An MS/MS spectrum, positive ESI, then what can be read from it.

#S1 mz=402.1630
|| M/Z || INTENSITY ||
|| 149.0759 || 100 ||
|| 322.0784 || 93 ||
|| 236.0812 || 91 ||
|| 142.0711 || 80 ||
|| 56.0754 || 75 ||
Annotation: Ion formula probably C22H25O7+. The selected precursor is its M+1 isotope peak.
